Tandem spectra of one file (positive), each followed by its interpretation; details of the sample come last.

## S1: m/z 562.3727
104.1066 = 999 [C5H14NO+], 132.1015 = 201 [C6H14NO2+], 562.3724 = 533 [C32H52NO7+ (precursor)]
Annotation: Tentatively LDGCC 22:6, CCC=CCC=CCC=CCC=CCC=CCC=CCCC(=O)OCC(O)COC(OCC[N+](C)(C)C)C(=O)[O-] or a related isomer (C32H51NO7, [M+H]+). (p = 0.67). Retention 13.5 min.
Chance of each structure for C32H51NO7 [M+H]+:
- 67% LDGCC 22:6, CCC=CCC=CCC=CCC=CCC=CCC=CCCC(=O)OCC(O)COC(OCC[N+](C)(C)C)C(=O)[O-]
- 3% CCC=CCC=CCC=CCC=CCC=CCC=CCCC(=O)OC(CO)COC(OCC[N+](C)(C)C)C(=O)[O-] (in silico)
- 30% none of these

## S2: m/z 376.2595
125.0705 = 46 [C6H9N2O+], 209.1279 = 247 [C11H17N2O2+], 292.2019 = 252 [C16H26N3O2+ (C5H8O lost)], 376.2586 = 999 [C21H34N3O3+ (precursor)]
Annotation: [M+H]+ of C21H33N3O3; best candidate, uncertain: CC(C)(C)C(=O)Nc1cc(NC(=O)C(C)(C)C)cc(NC(=O)C(C)(C)C)c1. (p = 0.53). Retention 10.3 min.
Chance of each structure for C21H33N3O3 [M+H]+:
- 53% CC(C)(C)C(=O)Nc1cc(NC(=O)C(C)(C)C)cc(NC(=O)C(C)(C)C)c1
- 12% N-[3,5-bis(3-methylbutanoylamino)phenyl]-3-methylbutanamide, CC(C)CC(=O)Nc1cc(NC(=O)CC(C)C)cc(NC(=O)CC(C)C)c1
- 35% none of these

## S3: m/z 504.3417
86.0965 = 326 [C5H12N+], 104.1067 = 999 [C5H14NO+], 146.9818 = 235 [C2H5NaO4P+], 445.2689 = 352 [C21H43NaO6P+ (C3H9N lost)], 504.3413 = 959 [C24H52NNaO6P+ (precursor)]
Annotation: A weak lead: LPC O-16:0, C24H52NO6P, [M+Na]+. (p = 0.64). Retention 13.3 min.

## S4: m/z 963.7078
104.1066 = 816 [C5H14NO+], 184.0727 = 66, 482.3599 = 999, 963.7114 = 505 [C48H105N2O12P2+ (precursor)]
Annotation: Tentative composition C48H105N2O12P2+. (p = 0.89). Retention 13.1 min.

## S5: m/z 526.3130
86.0962 = 117 [C5H12N+], 88.0389 = 178 [C3H6NO2+], 95.0852 = 40 [C7H11+], 98.9839 = 135 [H4O4P+], 104.1066 = 65 [C5H14NO+],
106.0496 = 114 [C3H8NO3+], 124.9997 = 88 [C2H6O4P+], 155.0094 = 72 [C3H8O5P+], 184.0728 = 999, 236.1492 = 71 [C10H22NO5+],
341.3040 = 435 [C21H41O3+], 354.3001 = 50 [C21H40NO3+], 421.2705 = 90 [C21H42O6P+], 508.3033 = 46 [C24H47NO8P+ (H2O lost)], 524.3713 = 155
Annotation: A weak lead: LPS 18:0, C24H48NO9P, [M+H]+. (p = 0.60). Retention 13.8 min.

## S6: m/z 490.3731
86.0963 = 41 [C5H12N+], 104.1070 = 999 [C5H14NO+], 105.1102 = 57, 132.1018 = 257 [C6H14NO2+], 490.3736 = 527 [C26H52NO7+ (precursor)]
Annotation: [M+H]+ of C26H51NO7; probably LDGCC 16:0, CCCCCCCCCCCCCCCC(=O)OCC(O)COC(OCC[N+](C)(C)C)C(=O)[O-] or a near isomer. (p = 0.84). Retention 13.7 min.
Chance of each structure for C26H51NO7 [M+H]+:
- 84% LDGCC 16:0, CCCCCCCCCCCCCCCC(=O)OCC(O)COC(OCC[N+](C)(C)C)C(=O)[O-]
- 16% none of these

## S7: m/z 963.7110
104.1067 = 780 [C5H14NO+], 105.1100 = 46, 184.0728 = 66, 482.3600 = 999, 963.7113 = 506 [C48H105N2O12P2+ (precursor)]
Annotation: Tentative composition C48H105N2O12P2+. (p = 0.89). Retention 13.1 min.

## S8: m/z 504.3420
86.0958 = 284 [C5H12N+], 104.1066 = 997 [C5H14NO+], 146.9813 = 233 [C2H5NaO4P+], 361.2744 = 132 [C23H37O3+], 445.2685 = 332 [C21H43NaO6P+ (C3H9N lost)],
504.3404 = 999 [C24H52NNaO6P+ (precursor)]
Annotation: A weak lead: LPC O-16:0, C24H52NO6P, [M+Na]+. (p = 0.59). Retention 13.1 min.

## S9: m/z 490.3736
86.0961 = 45 [C5H12N+], 104.1067 = 999 [C5H14NO+], 132.1014 = 249 [C6H14NO2+], 490.3724 = 552 [C26H52NO7+ (precursor)]
Annotation: [M+H]+ of C26H51NO7; probably LDGCC 16:0, CCCCCCCCCCCCCCCC(=O)OCC(O)COC(OCC[N+](C)(C)C)C(=O)[O-] or a near isomer. (p = 0.84). Retention 13.7 min.
Chance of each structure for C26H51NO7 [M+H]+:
- 84% LDGCC 16:0, CCCCCCCCCCCCCCCC(=O)OCC(O)COC(OCC[N+](C)(C)C)C(=O)[O-]
- 16% none of these

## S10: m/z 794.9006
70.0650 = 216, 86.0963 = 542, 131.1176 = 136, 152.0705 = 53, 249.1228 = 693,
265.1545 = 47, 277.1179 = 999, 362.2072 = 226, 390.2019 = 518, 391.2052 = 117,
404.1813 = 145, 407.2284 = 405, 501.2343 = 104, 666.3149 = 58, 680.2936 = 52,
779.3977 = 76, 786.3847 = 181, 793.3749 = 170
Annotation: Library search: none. No formula scored well. Low-mass fragments fit 86.0963 C5H12N+, 70.0650 C4H8N+. Possible markers: 86.0963 (leucine or isoleucine immonium), 70.0650 (proline immonium). Retention 9.5 min.

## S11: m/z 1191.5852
155.0924 = 175 [C6H11N4O+], 362.2068 = 66, 382.1878 = 80, 399.2136 = 964, 501.2349 = 42,
1191.5802 = 999 [C60H79N12O14+ (precursor)]
Annotation: Tentative composition C60H79N12O14+. (p = 0.57). Retention 8.0 min.

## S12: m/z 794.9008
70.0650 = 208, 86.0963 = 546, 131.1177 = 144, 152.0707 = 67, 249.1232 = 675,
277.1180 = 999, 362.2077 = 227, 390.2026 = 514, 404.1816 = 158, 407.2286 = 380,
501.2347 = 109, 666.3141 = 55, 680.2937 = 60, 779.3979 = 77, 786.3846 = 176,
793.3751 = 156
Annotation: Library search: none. No formula scored well. Low-mass fragments fit 152.0707 C8H10NO2+, 86.0963 C5H12N+, 70.0650 C4H8N+. Possible markers: 86.0963 (leucine or isoleucine immonium), 70.0650 (proline immonium). Retention 9.5 min.

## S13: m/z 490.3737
104.1067 = 999 [C5H14NO+], 105.1098 = 58, 132.1015 = 218 [C6H14NO2+], 490.3723 = 532 [C26H52NO7+ (precursor)]
Annotation: [M+H]+ of C26H51NO7; probably LDGCC 16:0, CCCCCCCCCCCCCCCC(=O)OCC(O)COC(OCC[N+](C)(C)C)C(=O)[O-] or a near isomer. (p = 0.84). Retention 13.8 min.
Chance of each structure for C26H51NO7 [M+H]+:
- 84% LDGCC 16:0, CCCCCCCCCCCCCCCC(=O)OCC(O)COC(OCC[N+](C)(C)C)C(=O)[O-]
- 16% none of these

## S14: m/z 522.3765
86.0965 = 58 [C5H12N+], 104.1067 = 180 [C5H14NO+], 124.9995 = 54, 236.1492 = 999 [C10H22NO5+], 341.3050 = 122 [C21H41O3+],
522.3762 = 648 [C30H52NO6+ (precursor)]
Annotation: Tentative composition C30H52NO6+. This scan alone may not settle the call. (p = 0.74). Retention 13.3 min.

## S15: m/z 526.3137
71.0851 = 54 [C5H11+], 81.0695 = 45 [C6H9+], 88.0391 = 301 [C3H6NO2+], 98.9837 = 234 [H4O4P+], 106.0494 = 225 [C3H8NO3+],
124.9992 = 95 [C2H6O4P+], 155.0100 = 140 [C3H8O5P+], 184.0728 = 999, 236.1487 = 124 [C10H22NO5+], 252.0639 = 47,
341.3042 = 760 [C21H41O3+], 354.2989 = 97 [C21H40NO3+], 421.2704 = 139 [C21H42O6P+], 508.3019 = 82 [C24H47NO8P+ (H2O lost)], 524.3735 = 129,
526.3132 = 101 [C24H49NO9P+ (precursor)]
Annotation: A weak lead: LPS 18:0, C24H48NO9P, [M+H]+. (p = 0.60). Retention 13.8 min.

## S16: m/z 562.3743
104.1068 = 999 [C5H14NO+], 132.1016 = 220 [C6H14NO2+], 562.3726 = 633 [C32H52NO7+ (precursor)]
Annotation: Tentatively LDGCC 22:6, CCC=CCC=CCC=CCC=CCC=CCC=CCCC(=O)OCC(O)COC(OCC[N+](C)(C)C)C(=O)[O-] or a related isomer (C32H51NO7, [M+H]+). (p = 0.66). Retention 13.2 min.
Chance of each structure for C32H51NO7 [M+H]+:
- 66% LDGCC 22:6, CCC=CCC=CCC=CCC=CCC=CCC=CCCC(=O)OCC(O)COC(OCC[N+](C)(C)C)C(=O)[O-]
- 3% CCC=CCC=CCC=CCC=CCC=CCC=CCCC(=O)OC(CO)COC(OCC[N+](C)(C)C)C(=O)[O-] (in silico)
- 31% none of these

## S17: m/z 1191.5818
155.0921 = 129 [C6H11N4O+], 362.2061 = 52, 382.1875 = 65, 399.2133 = 633, 501.2318 = 31,
680.2906 = 46, 1191.5775 = 999 [C60H79N12O14+ (precursor)]
Annotation: Tentative composition C60H79N12O14+. (p = 0.57). Retention 8.0 min.

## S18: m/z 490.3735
86.0962 = 44 [C5H12N+], 104.1068 = 999 [C5H14NO+], 105.1100 = 62, 132.1016 = 248 [C6H14NO2+], 490.3727 = 661 [C26H52NO7+ (precursor)]
Annotation: [M+H]+ of C26H51NO7; probably LDGCC 16:0, CCCCCCCCCCCCCCCC(=O)OCC(O)COC(OCC[N+](C)(C)C)C(=O)[O-] or a near isomer. (p = 0.84). Retention 14.0 min.
Chance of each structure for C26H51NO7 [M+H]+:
- 84% LDGCC 16:0, CCCCCCCCCCCCCCCC(=O)OCC(O)COC(OCC[N+](C)(C)C)C(=O)[O-]
- 16% none of these

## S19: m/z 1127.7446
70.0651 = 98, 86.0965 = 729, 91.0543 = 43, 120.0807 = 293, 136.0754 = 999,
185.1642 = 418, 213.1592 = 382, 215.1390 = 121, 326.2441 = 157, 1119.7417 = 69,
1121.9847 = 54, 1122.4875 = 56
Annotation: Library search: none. No formula scored well. Low-mass fragments fit 120.0807 C8H10N+, 86.0965 C5H12N+, 70.0651 C4H8N+. Possible markers: 120.0807 (phenylalanine immonium), 86.0965 (leucine or isoleucine immonium). Retention 8.3 min.

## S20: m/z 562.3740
104.1067 = 999 [C5H14NO+], 132.1016 = 245 [C6H14NO2+], 562.3735 = 563 [C32H52NO7+ (precursor)]
Annotation: Tentatively LDGCC 22:6, CCC=CCC=CCC=CCC=CCC=CCC=CCCC(=O)OCC(O)COC(OCC[N+](C)(C)C)C(=O)[O-] or a related isomer (C32H51NO7, [M+H]+). Class: Glycerolipids. (p = 0.66). Retention 13.2 min.
Chance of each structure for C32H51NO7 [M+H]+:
- 66% LDGCC 22:6, CCC=CCC=CCC=CCC=CCC=CCC=CCCC(=O)OCC(O)COC(OCC[N+](C)(C)C)C(=O)[O-]
- 3% CCC=CCC=CCC=CCC=CCC=CCC=CCCC(=O)OC(CO)COC(OCC[N+](C)(C)C)C(=O)[O-] (in silico)
- 31% none of these

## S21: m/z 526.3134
71.0851 = 52 [C5H11+], 85.1008 = 93 [C6H13+], 88.0389 = 401 [C3H6NO2+], 95.0849 = 95 [C7H11+], 98.9838 = 301 [H4O4P+],
106.0494 = 271 [C3H8NO3+], 109.1006 = 61 [C8H13+], 124.9993 = 68 [C2H6O4P+], 155.0098 = 161 [C3H8O5P+], 184.0726 = 758,
236.1484 = 138 [C10H22NO5+], 252.0627 = 50 [C8H15NO6P+], 341.3039 = 999 [C21H41O3+], 354.2990 = 118 [C21H40NO3+], 421.2695 = 209 [C21H42O6P+],
508.3014 = 106 [C24H47NO8P+ (H2O lost)], 524.3810 = 136, 526.3114 = 129 [C24H49NO9P+ (precursor)]
Annotation: A weak lead: LPS 18:0, C24H48NO9P, [M+H]+. (p = 0.60). Retention 13.8 min.

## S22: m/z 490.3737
86.0965 = 46 [C5H12N+], 104.1070 = 999 [C5H14NO+], 105.1103 = 60, 132.1019 = 265 [C6H14NO2+], 490.3738 = 628 [C26H52NO7+ (precursor)]
Annotation: [M+H]+ of C26H51NO7; probably LDGCC 16:0, CCCCCCCCCCCCCCCC(=O)OCC(O)COC(OCC[N+](C)(C)C)C(=O)[O-] or a near isomer. (p = 0.84). Retention 14.0 min.
Chance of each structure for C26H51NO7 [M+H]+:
- 84% LDGCC 16:0, CCCCCCCCCCCCCCCC(=O)OCC(O)COC(OCC[N+](C)(C)C)C(=O)[O-]
- 16% none of these

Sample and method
Species: Orbicella faveolata
Mass spectrometer: impact II
Study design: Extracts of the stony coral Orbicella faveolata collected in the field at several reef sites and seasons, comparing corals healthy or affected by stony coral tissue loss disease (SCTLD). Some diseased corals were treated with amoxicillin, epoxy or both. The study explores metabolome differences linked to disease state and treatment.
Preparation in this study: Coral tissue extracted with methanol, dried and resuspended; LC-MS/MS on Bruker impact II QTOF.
Material: coral tissue extract
Treatment: epoxy
Time: Fall
Setting: ECA
Health: healthy (SCTLD absent)
Title: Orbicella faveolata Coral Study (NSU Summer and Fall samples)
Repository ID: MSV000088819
